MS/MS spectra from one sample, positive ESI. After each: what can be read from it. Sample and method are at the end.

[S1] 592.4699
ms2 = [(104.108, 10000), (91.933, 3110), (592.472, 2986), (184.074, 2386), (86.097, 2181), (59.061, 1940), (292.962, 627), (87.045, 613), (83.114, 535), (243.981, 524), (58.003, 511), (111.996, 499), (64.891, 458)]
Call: Likely the lipid LPC O-24:1 (C32H66NO6P, [M+H]+). Estimated probability 0.89. RT 559 s.

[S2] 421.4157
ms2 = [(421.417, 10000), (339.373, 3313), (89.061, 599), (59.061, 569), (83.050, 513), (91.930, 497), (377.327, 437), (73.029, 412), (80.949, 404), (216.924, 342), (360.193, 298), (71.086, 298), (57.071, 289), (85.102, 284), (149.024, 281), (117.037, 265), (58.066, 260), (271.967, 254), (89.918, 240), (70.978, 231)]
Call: Tentative composition C27H53N2O+. Estimated probability 0.73. RT 557 s.

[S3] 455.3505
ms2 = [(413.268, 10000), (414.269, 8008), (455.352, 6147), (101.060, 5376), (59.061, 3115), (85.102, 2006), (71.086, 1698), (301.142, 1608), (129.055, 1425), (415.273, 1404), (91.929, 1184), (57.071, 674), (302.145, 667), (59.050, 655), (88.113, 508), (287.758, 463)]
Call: Ion formula C28H48NaO3+; adduct and structure open. Another ion of the same compound would help confirm this. Much of the strong signal is not assigned to this ion. RT 531 s.

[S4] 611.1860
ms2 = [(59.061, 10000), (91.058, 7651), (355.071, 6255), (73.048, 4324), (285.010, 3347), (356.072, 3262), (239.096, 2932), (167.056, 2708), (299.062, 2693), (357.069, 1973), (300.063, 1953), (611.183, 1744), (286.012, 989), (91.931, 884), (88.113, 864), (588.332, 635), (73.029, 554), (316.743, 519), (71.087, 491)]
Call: Likely siloxane background ion. Estimated probability 0.95. RT 565 s.

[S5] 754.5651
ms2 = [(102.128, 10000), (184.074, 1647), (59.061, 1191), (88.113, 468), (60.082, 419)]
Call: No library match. No formula scored well. By mass alone: 102.128 C6H16N+, 59.061 C2H7N2+. RT 553 s.

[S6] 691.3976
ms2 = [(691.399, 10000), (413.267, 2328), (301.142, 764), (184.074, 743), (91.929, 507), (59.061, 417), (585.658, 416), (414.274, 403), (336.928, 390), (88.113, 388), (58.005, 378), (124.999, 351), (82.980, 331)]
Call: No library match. No formula scored well. By mass alone: 88.113 C5H14N+, 59.061 C2H7N2+. RT 544 s.

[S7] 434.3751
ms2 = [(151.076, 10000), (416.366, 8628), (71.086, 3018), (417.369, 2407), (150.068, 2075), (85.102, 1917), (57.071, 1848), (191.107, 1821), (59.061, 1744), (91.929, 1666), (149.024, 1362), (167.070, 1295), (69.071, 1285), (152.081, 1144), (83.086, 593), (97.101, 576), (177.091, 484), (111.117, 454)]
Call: Tentative composition C28H49O3+. What was isolated is the M+1 isotope of that ion. Estimated probability 0.52. RT 529 s.

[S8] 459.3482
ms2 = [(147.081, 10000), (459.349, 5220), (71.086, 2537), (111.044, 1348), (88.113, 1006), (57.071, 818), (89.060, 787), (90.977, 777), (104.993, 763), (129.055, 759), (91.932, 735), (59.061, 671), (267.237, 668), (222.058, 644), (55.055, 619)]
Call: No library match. No formula scored well. By mass alone: 89.060 C4H9O2+, 88.113 C5H14N+, 71.086 C5H11+, 59.061 C2H7N2+, 57.071 C4H9+, 55.055 C4H7+. RT 549 s.

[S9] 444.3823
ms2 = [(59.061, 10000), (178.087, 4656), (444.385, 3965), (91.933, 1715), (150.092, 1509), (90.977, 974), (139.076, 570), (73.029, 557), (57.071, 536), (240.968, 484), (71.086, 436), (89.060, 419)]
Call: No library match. No formula scored well. By mass alone: 73.029 C3H5O2+, 59.061 C2H7N2+, 57.071 C4H9+. RT 519 s.

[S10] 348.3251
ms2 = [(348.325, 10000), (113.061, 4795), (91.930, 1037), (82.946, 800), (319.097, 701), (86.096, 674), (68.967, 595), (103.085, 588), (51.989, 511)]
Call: Tentative composition C21H43NNaO+. Another ion of the same compound would help confirm this. RT 538 s.

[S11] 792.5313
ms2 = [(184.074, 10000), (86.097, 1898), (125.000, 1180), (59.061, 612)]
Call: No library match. No formula scored well. By mass alone: 86.097 C5H12N+, 59.061 C2H7N2+. RT 534 s.

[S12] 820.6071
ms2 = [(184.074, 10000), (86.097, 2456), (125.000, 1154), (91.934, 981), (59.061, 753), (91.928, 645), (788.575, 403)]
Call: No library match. No formula scored well. By mass alone: 86.097 C5H12N+, 59.061 C2H7N2+. RT 529 s.

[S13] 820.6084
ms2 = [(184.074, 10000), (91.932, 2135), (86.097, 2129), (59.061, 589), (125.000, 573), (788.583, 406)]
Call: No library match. No formula scored well. By mass alone: 86.097 C5H12N+, 59.061 C2H7N2+. RT 560 s.

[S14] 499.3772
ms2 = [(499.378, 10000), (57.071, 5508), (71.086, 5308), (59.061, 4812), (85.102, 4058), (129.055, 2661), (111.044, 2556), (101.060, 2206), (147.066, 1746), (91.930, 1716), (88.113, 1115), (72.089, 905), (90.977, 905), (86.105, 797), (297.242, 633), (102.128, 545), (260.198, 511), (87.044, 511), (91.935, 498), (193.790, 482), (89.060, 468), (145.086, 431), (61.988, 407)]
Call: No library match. No formula scored well. By mass alone: 102.128 C6H16N+, 89.060 C4H9O2+, 88.113 C5H14N+, 87.044 C4H7O2+, 85.102 C6H13+, 71.086 C5H11+, 59.061 C2H7N2+, 57.071 C4H9+. RT 536 s.

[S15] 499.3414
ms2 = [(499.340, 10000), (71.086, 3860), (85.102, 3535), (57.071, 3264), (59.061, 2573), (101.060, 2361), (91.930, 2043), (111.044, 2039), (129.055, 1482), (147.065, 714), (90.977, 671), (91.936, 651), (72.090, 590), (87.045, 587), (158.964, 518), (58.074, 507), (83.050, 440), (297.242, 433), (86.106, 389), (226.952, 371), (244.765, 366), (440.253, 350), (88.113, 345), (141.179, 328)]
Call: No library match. No formula scored well. By mass alone: 88.113 C5H14N+, 87.045 C4H7O2+, 85.102 C6H13+, 71.086 C5H11+, 59.061 C2H7N2+, 57.071 C4H9+. RT 545 s.

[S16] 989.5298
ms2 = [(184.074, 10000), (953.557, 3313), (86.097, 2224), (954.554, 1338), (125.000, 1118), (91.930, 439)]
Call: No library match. No formula scored well. Precursor loses HCl to 953.557. By mass alone: 86.097 C5H12N+. RT 541 s.

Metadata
Organism or sample type: Homo sapiens
MS platform: Q-Exactive
Preparation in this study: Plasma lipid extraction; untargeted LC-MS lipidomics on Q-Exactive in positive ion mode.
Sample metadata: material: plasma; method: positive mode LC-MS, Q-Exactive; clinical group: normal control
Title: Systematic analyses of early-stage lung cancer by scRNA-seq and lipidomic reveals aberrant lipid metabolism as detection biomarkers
